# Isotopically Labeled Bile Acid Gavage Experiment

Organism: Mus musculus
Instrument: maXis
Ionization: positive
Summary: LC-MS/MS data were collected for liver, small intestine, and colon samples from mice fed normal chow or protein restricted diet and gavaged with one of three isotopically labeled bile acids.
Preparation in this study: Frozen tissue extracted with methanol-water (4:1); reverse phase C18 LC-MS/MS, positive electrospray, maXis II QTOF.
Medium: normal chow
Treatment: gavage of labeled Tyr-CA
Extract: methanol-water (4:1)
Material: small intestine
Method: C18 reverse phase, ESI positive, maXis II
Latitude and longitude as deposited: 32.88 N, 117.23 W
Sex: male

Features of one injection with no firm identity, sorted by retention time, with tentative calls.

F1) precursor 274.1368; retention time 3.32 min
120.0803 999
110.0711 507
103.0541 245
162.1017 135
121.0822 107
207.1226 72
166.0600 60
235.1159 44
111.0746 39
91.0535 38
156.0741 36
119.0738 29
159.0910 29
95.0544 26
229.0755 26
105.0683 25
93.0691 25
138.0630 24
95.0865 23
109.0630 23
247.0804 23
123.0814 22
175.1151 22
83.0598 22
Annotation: Formula candidates: C15H20N3S+ 0.63. Assuming C15H20N3S+: main product ions: 162.1017 C9H12N3+, 120.0803 C8H10N+, 110.0711 C5H8N3+, 103.0541 C8H7+. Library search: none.

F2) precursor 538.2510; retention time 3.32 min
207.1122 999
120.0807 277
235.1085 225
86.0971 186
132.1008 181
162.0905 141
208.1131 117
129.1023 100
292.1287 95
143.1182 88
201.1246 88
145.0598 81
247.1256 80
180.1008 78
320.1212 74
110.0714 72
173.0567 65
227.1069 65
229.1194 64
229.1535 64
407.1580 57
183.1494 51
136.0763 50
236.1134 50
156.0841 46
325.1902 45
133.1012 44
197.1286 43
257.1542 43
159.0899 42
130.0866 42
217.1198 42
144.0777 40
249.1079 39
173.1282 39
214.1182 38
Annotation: Small ions: 145.0598 C5H9N2O3+, 143.1182 C7H15N2O+, 129.1023 C6H13N2O+, 120.0807 C8H10N+. Often a marker: 120.0807 (phenylalanine immonium); isomers are possible. No confident formula. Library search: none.

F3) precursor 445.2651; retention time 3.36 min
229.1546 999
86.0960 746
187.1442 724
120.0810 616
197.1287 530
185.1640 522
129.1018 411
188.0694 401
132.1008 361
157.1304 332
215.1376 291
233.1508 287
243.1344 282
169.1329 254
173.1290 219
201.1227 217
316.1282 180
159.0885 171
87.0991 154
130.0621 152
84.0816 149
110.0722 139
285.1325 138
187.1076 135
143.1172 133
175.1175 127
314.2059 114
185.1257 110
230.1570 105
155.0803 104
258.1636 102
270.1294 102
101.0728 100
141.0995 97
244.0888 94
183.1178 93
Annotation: Small ions: 169.1329 C9H17N2O+, 129.1018 C6H13N2O+, 120.0810 C8H10N+, 86.0960 C5H12N+. Often a marker: 120.0810 (phenylalanine immonium), 86.0960 (leucine or isoleucine immonium); isomers are possible. No confident formula. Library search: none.

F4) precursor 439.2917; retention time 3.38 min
229.1538 999 C11H21N2O3+
185.1646 309 C10H21N2O+
183.1488 291 C10H19N2O+
86.0957 284 C5H12N+
120.0796 241 C8H10N+
211.1444 166 C11H19N2O2+
230.1578 156
129.1022 125 C6H13N2O+
213.1600 95 C11H21N2O2+
110.0727 90
84.0807 87 C5H10N+
380.1575 83
136.0781 69
201.1215 69
155.0799 68
169.1307 67
199.1065 66 C9H15N2O3+
239.0775 66 C9H11N4O4+
215.1366 57
259.0876 57
130.0850 57 C6H12NO2+
148.0611 56
87.0991 53
233.1617 52
132.1016 50 C6H14NO2+
217.1264 50
202.1240 50
187.1096 48
283.1586 48
130.0670 46
323.2259 46
149.0162 46
300.1402 46
116.0710 45 C5H10NO2+
159.0905 45 C10H11N2+
307.1105 45
Annotation: Ion formula probably C22H39N4O5+. (p = 0.56)

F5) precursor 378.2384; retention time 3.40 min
185.1647 999 C10H21N2O+ (C10H11NO3 lost)
86.0957 952 C5H12N+
120.0805 284 C8H10N+
166.0864 235 C9H12NO2+
110.0698 122
129.1010 116 C6H13N2O+
143.1171 112 C7H15N2O+
213.1612 110
188.0864 109
265.1529 102 C14H21N2O3+ (C6H11NO lost)
187.0887 94
186.1697 90
331.2130 75
159.0881 74
141.1034 71
116.0717 69
217.1403 66
84.0805 61 C5H10N+
149.0924 61 C5H13N2O3+
130.0880 54
225.0758 54
226.0829 52
233.1296 51
167.0860 49 C13H11+
219.1374 48 C14H19O2+ (C6H13N3O2 lost)
132.0800 47 C9H10N+
199.1035 47
126.0230 47
156.1063 47
195.1167 47 C15H15+ (C5H17N3O4 lost)
185.0610 44
316.1839 44
173.1309 43
211.1319 43 C12H19O3+ (C8H13N3O lost)
263.1380 42 C14H19N2O3+ (C6H13NO lost)
266.1831 42
Annotation: Ion C20H32N3O4+, likely [M+H]+ of C20H31N3O4; structure open. (p = 0.80).
Ranked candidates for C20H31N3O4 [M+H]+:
- 0.23 Leu-Val-Phe, CC(C)CC(N)C(=O)NC(C(=O)NC(Cc1ccccc1)C(=O)O)C(C)C
- 0.08 Val-Leu-Phe, CC(C)CC(NC(=O)C(N)C(C)C)C(=O)NC(Cc1ccccc1)C(=O)O
- 0.07 Ile-Val-Phe, CCC(C)C(N)C(=O)NC(C(=O)NC(Cc1ccccc1)C(=O)O)C(C)C
- 0.07 Val-Ile-Phe, CCC(C)C(NC(=O)C(N)C(C)C)C(=O)NC(Cc1ccccc1)C(=O)O
- 0.55 something else

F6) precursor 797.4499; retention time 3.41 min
471.2552 999
212.1031 394 C9H14N3O3+
325.1854 369
797.4503 326 precursor
214.1176 277 C9H16N3O3+
472.2569 275
260.1603 163
651.3819 146
584.3452 133
454.2298 105
326.1862 73
327.2015 70
652.3861 67
86.0957 64 C5H12N+
521.2760 61 C18H37N10O8+
297.1917 59 C14H25N4O3+
538.2980 57
606.3683 52
623.3870 50
634.3521 48
184.1064 47
653.3802 43 C26H53N8O11+ (C9H8N2 lost)
299.2080 42
539.2896 42
215.1268 38
629.3131 37
270.1105 37
493.2861 34
226.1186 34
436.2198 34
213.1050 33
341.1826 32
311.1712 32
229.1272 30
256.1392 30
408.1870 29
Annotation: Ion formula probably C35H61N10O11+. (p = 0.75)

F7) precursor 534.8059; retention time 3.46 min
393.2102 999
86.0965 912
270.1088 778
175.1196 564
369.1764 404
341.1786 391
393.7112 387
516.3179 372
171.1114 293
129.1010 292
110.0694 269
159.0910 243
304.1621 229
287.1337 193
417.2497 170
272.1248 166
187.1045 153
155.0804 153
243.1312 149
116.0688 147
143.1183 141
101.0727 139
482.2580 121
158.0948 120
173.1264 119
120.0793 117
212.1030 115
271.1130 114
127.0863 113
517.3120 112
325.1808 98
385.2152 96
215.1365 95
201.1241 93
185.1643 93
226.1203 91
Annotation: Small ions: 159.0910 C10H11N2+, 127.0863 C6H11N2O+, 86.0965 C5H12N+. Often a marker: 159.0910 (tryptophan immonium), 86.0965 (leucine or isoleucine immonium); isomers are possible. No confident formula. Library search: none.

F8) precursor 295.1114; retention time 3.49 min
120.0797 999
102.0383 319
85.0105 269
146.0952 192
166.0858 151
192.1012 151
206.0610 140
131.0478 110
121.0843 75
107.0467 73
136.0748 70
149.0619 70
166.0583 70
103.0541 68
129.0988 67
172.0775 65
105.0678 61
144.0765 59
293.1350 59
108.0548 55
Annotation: Small ions: 144.0765 C5H10N3O2+, 108.0548 C5H6N3+, 103.0541 C8H7+. No confident formula. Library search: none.
